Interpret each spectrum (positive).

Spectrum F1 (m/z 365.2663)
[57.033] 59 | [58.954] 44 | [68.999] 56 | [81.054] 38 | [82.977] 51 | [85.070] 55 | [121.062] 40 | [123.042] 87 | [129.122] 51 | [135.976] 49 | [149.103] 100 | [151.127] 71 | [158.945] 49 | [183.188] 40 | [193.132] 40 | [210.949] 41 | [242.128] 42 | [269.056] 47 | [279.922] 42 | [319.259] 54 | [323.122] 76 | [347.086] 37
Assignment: Neutral losses: CH2O2 to 319.259. Observed at 40.5 min.

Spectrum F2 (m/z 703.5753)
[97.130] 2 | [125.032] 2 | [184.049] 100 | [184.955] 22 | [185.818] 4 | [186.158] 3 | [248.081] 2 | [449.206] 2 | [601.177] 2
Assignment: Ion formula probably C39H80N2O6P+. Observed at 40.5 min.

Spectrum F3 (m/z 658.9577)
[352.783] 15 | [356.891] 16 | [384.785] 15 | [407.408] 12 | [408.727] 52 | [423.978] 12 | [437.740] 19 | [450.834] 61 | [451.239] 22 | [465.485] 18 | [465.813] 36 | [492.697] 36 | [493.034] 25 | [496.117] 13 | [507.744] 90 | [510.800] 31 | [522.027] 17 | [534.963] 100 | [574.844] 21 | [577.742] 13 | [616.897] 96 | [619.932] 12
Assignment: Reads as inorganic or metal-containing ion. Observed at 40.5 min.

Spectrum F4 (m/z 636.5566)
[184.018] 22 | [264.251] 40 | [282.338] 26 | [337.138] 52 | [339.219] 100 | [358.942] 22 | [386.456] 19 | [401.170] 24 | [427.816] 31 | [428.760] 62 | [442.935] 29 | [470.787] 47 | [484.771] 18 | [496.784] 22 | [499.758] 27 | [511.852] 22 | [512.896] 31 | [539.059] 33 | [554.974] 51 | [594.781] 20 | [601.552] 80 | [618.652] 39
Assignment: Ion formula probably C39H74NO5+. Much of the strong signal is not assigned to this ion. Observed at 40.5 min.

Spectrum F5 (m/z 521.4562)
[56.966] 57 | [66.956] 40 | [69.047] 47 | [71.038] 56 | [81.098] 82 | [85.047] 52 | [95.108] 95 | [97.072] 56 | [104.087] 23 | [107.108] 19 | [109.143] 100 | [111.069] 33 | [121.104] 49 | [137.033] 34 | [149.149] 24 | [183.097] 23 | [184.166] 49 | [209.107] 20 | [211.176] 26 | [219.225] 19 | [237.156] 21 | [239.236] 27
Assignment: Ion formula C33H61O4+; adduct and structure open. A better scan would help confirm this. Observed at 40.5 min.

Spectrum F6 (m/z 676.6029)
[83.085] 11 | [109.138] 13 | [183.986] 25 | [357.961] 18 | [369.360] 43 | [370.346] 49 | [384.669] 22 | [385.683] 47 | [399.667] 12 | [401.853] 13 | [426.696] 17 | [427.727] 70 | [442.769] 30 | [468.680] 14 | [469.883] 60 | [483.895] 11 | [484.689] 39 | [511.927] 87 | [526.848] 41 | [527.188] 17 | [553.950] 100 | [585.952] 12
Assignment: Reads as inorganic or metal-containing ion. Observed at 40.5 min.

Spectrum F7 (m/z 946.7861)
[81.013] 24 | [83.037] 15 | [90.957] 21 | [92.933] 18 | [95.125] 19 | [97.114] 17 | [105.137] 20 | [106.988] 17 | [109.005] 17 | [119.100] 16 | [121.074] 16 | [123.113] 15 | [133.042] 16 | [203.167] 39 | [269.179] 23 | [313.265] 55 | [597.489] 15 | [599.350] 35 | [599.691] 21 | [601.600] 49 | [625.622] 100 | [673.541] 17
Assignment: Ion formula probably C61H104NO6+. Much of the strong signal is not assigned to this ion. Observed at 40.5 min.

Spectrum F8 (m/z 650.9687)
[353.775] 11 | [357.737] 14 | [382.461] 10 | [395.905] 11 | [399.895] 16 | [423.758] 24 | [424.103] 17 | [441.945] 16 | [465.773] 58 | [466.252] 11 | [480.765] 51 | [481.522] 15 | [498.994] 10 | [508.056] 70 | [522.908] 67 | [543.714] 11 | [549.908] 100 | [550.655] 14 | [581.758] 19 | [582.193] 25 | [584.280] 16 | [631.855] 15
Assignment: Reads as inorganic or metal-containing ion. Observed at 40.5 min.

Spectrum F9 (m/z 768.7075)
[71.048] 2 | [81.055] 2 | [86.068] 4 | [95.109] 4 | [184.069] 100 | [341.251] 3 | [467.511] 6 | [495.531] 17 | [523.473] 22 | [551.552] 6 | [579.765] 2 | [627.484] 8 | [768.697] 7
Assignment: Ion formula probably C47H94NO6+. Much of the strong signal is not assigned to this ion. Observed at 40.5 min.

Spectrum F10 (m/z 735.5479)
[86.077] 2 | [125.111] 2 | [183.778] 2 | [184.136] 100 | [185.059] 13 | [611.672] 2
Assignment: Ion formula probably C49H76KO2+. This ion alone may not settle the call. Much of the strong signal is not assigned to this ion. Observed at 40.6 min.

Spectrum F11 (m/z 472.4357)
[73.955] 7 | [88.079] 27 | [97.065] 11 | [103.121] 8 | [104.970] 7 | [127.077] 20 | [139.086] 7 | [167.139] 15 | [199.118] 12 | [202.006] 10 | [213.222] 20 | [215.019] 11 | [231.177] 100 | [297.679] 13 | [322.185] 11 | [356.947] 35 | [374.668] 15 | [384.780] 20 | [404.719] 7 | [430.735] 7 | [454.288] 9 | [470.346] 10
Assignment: Ion formula probably C28H58NO4+. Much of the strong signal is not assigned to this ion. Observed at 40.6 min.

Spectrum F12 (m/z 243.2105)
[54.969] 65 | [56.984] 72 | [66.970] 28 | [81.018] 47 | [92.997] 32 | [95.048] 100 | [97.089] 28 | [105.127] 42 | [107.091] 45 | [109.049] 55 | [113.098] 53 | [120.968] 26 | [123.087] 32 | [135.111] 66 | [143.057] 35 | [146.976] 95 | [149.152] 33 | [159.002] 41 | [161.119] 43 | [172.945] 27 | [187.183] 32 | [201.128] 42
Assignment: Unassigned. Observed at 40.6 min.

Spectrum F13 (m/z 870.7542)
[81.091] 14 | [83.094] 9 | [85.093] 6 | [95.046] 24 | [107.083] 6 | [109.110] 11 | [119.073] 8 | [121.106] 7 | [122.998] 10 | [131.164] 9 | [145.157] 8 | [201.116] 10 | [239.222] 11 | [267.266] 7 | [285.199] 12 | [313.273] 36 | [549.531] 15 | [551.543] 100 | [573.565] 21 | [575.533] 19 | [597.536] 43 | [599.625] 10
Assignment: Ion formula C55H100NO6+; adduct and structure open. Observed at 40.6 min.

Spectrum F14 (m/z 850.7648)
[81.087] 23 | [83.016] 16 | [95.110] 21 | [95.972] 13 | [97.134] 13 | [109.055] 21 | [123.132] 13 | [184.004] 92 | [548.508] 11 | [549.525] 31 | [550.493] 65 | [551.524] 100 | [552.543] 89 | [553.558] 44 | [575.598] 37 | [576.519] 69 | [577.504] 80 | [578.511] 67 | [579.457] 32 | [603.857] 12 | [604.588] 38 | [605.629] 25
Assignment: Not annotated. Observed at 40.6 min.

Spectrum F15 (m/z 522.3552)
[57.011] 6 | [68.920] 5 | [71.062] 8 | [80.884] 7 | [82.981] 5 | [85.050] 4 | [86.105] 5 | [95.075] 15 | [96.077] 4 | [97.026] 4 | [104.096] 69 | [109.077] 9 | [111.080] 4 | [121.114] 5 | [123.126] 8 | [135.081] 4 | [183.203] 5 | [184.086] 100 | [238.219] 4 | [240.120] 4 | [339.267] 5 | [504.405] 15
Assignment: Ion formula probably C26H53NO7P+. A better scan would help confirm this. Observed at 40.6 min.
Peak formulas, by exact mass: 339.267 C24H35O+; 111.080 C7H11O+

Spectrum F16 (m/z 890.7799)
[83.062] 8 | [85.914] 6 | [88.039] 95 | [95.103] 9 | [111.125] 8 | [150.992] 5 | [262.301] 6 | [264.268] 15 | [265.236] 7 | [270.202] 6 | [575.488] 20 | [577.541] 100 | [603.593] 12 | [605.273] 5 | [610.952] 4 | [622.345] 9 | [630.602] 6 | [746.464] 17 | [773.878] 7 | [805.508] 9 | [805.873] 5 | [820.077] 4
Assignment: Ion formula probably C55H104NO7+. This ion alone may not settle the call. Observed at 40.6 min.
Peak formulas, by exact mass: 630.602 C38H80NO5+; 575.488 C33H67O7+; 264.268 C18H34N+; 88.039 C3H6NO2+

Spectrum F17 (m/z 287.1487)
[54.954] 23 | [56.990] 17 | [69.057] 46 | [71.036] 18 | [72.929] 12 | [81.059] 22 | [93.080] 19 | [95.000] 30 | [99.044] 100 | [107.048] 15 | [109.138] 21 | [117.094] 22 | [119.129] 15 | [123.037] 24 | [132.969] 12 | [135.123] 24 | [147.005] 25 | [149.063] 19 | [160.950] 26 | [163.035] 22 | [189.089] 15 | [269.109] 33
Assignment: Unknown. Observed at 40.6 min.

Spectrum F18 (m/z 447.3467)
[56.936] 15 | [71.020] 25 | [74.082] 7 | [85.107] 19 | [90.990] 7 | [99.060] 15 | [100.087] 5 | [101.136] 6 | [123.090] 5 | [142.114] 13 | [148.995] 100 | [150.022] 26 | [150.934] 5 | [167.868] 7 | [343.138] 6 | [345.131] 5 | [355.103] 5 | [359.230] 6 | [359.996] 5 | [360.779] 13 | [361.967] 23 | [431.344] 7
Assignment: Ion formula probably C28H47O4+. Much of the strong signal is not assigned to this ion. Observed at 40.7 min.

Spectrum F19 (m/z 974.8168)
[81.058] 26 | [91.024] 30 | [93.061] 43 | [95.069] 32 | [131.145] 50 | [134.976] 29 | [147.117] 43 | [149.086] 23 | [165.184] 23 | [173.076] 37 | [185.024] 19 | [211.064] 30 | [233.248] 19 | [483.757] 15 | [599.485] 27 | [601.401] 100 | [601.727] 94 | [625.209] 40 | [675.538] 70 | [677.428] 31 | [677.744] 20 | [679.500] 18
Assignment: Ion formula probably C63H108NO6+. Much of the strong signal is not assigned to this ion. Observed at 40.7 min.

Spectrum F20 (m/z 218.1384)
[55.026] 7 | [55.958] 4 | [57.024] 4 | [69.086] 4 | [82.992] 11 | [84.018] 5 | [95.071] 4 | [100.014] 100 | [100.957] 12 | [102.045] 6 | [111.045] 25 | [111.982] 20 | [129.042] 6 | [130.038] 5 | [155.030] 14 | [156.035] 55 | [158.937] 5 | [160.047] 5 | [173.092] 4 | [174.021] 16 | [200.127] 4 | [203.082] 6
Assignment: Ion formula probably C10H20NO4+. Observed at 40.7 min.

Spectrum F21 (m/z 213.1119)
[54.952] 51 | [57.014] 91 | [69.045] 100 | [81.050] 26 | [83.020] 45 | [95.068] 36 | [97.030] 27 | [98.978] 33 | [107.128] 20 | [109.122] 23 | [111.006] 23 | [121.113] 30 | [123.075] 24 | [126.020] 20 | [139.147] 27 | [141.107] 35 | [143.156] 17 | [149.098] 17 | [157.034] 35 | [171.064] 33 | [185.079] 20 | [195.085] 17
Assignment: Neutral losses: C2H4 to 185.079, C3H6 to 171.064. Observed at 40.7 min.

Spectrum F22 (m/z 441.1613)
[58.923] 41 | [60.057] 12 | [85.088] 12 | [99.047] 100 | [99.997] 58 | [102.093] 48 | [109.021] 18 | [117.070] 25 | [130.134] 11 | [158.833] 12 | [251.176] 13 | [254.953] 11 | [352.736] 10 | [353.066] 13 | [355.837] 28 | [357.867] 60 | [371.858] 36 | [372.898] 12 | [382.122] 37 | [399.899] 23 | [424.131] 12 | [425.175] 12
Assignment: No annotation. Observed at 40.7 min.

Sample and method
Organism: Homo sapiens
MS platform: Orbitrap Eclipse
Material: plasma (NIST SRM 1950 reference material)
Method: MS/MS in quadrupole linear ion trap
Title: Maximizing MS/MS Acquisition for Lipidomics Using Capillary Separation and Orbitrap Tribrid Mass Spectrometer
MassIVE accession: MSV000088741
